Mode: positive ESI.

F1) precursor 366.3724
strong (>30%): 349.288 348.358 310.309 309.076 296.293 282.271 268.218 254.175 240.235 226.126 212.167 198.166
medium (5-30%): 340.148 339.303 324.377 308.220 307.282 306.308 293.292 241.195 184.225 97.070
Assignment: Best ion formula, uncertain: C24H48NO+. Some main peaks are unassigned, so the spectrum may be mixed. RT 28.6 min.

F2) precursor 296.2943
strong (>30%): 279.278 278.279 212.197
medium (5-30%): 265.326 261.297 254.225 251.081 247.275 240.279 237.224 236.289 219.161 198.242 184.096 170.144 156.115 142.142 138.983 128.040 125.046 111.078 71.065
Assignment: Best ion formula, uncertain: C19H38NO+. RT 28.6 min.

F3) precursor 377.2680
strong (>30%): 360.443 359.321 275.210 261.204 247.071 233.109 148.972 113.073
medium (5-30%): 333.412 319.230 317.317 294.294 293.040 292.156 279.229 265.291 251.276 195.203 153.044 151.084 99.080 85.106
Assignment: Best ion formula, uncertain: C23H37O4+. This scan alone may not settle the call. Some main peaks are unassigned, so the spectrum may be mixed. RT 28.7 min.

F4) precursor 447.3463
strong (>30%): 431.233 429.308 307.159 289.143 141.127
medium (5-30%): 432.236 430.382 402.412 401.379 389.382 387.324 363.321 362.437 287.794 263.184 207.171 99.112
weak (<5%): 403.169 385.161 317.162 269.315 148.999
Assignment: Ion formula C28H47O4+; adduct and structure open. RT 28.9 min.

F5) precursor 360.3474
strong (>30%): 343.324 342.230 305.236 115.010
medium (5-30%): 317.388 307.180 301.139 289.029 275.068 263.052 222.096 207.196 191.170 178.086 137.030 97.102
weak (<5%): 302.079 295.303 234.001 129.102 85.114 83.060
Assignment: Best ion formula, uncertain: C21H46NO3+. This scan alone may not settle the call. RT 29.0 min.

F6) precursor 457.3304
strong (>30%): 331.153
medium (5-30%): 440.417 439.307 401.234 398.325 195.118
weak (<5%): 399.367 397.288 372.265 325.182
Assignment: Best ion formula, uncertain: C29H45O4+. This scan alone may not settle the call. Some main peaks are unassigned, so the spectrum may be mixed. RT 29.3 min.

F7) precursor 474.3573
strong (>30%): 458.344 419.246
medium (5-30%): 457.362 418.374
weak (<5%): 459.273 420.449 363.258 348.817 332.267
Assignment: Ion formula C29H48NO4+; adduct and structure open. This scan alone may not settle the call. Some main peaks are unassigned, so the spectrum may be mixed. RT 29.5 min.

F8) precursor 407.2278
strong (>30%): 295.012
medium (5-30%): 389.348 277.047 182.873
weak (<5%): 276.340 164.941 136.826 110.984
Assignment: Ion formula C20H39O4S2+; adduct and structure open. This scan alone may not settle the call. Some main peaks are unassigned, so the spectrum may be mixed. RT 29.7 min.

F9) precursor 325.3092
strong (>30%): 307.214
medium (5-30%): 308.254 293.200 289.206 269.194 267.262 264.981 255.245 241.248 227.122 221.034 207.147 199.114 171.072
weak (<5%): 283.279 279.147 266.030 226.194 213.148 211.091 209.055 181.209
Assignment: Ion formula C21H41O2+; adduct and structure open. This scan alone may not settle the call. Some main peaks are unassigned, so the spectrum may be mixed. RT 29.9 min.

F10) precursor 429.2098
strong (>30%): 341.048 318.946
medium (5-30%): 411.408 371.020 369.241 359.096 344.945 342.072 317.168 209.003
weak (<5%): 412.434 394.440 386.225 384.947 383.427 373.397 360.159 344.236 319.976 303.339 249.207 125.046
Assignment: Ion formula C20H38NaO4S2+; adduct and structure open. Another ion of the same compound would help confirm this. RT 30.0 min.

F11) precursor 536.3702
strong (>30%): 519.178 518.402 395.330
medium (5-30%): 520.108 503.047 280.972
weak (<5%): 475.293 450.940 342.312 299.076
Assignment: Ion formula C27H55NO7P+; adduct and structure open. This scan alone may not settle the call. Some main peaks are unassigned, so the spectrum may be mixed. RT 30.2 min.

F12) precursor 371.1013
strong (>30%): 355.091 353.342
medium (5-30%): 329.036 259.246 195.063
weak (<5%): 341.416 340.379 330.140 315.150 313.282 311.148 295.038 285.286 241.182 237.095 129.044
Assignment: Likely siloxane background ion. This scan alone may not settle the call. (p = 0.93). RT 30.7 min.

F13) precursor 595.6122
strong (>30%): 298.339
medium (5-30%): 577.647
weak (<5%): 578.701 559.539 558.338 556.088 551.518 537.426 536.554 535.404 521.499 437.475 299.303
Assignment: Best ion formula, uncertain: C38H79N2O2+. This scan alone may not settle the call. Some main peaks are unassigned, so the spectrum may be mixed. RT 30.8 min.

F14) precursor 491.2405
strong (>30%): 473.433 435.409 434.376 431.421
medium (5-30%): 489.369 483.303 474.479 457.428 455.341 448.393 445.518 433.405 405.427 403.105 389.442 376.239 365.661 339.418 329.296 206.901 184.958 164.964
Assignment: Best ion formula, uncertain: C25H35N2O8+. This scan alone may not settle the call. Some main peaks are unassigned, so the spectrum may be mixed. RT 30.9 min.

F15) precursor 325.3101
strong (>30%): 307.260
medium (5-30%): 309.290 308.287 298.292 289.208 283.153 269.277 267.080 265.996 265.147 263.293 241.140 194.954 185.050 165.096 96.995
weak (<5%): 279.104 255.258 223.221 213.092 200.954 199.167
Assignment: Ion formula C21H41O2+; adduct and structure open. This scan alone may not settle the call. Some main peaks are unassigned, so the spectrum may be mixed. RT 31.1 min.

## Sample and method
Sample origin: Homo sapiens
Instrument: LTQ Orbitrap Velos
Study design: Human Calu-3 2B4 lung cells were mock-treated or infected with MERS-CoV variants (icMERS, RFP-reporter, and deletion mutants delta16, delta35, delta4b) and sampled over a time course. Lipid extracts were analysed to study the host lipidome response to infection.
Treatment: MERS-CoV expressing RFP infection
Time: 0 hours
Method: lipidomics, positive mode
Material: Calu-3 2B4 cells
Data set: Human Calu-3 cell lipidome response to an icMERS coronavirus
